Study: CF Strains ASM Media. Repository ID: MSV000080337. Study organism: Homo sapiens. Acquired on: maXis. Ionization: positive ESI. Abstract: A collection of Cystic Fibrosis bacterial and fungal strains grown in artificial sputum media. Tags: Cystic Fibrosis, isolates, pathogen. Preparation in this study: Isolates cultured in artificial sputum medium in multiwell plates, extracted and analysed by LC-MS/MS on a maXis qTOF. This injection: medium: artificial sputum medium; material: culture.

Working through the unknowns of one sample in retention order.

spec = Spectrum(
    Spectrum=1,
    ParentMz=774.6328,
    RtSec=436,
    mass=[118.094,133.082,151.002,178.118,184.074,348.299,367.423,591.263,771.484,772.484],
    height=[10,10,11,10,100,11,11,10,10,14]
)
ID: Tentatively the lipid PC O-36:1 (C44H88NO7P, [M+H]+). (p = 0.58)

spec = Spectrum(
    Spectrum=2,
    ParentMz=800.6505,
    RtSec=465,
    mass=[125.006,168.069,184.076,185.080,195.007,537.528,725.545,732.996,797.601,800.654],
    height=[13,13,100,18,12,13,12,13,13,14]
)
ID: Tentatively the lipid PC O-38:2 (C46H91NO7P, [M]+). (p = 0.58).
Peak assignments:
  800.654 C46H91NO7P+ (precursor)
  537.528 C35H69O3+
  184.076 C12H10NO+

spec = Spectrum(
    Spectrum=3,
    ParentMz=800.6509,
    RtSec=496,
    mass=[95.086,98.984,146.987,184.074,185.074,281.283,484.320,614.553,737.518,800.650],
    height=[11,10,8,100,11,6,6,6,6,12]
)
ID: Ion C46H91NO7P+, likely [M+H]+ of C46H90NO7P; structure open. Likely class: Glycerophospholipids. (p = 0.75).
Peak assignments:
  800.650 C46H91NO7P+ (precursor)
  281.283 C19H37O+
  98.984 H4O4P+
  95.086 C7H11+

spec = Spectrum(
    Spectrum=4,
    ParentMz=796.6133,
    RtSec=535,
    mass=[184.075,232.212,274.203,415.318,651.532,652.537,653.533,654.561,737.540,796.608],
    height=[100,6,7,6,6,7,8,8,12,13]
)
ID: Losses from the precursor: C3H9N to 737.540. No confident formula. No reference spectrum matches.

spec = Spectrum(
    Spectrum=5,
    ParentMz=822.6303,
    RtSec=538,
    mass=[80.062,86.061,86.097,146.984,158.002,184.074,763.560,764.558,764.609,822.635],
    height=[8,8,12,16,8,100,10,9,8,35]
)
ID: Losses from the precursor: C3H9N to 763.560. Low-mass fragments fit 86.097 C5H12N+, 86.061 C4H8NO+. No confident formula. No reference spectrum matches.

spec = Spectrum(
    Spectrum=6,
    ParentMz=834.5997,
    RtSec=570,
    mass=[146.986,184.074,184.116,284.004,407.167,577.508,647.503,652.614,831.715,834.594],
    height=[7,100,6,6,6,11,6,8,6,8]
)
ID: Probably PC 40:6, C48H84NO8P, as [M+H]+. (p = 0.75).
Peak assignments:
  834.594 C48H85NO8P+ (precursor)
  647.503 C36H72O7P+
  184.074 C5H15NO4P+
  146.986 C4H4O4P+

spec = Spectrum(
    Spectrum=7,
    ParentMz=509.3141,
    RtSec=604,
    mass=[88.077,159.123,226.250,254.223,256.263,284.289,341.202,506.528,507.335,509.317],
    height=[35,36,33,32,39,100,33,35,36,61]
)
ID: Low-mass fragments fit 159.123 C6H15N4O+, 88.077 C4H10NO+. No confident formula. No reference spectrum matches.
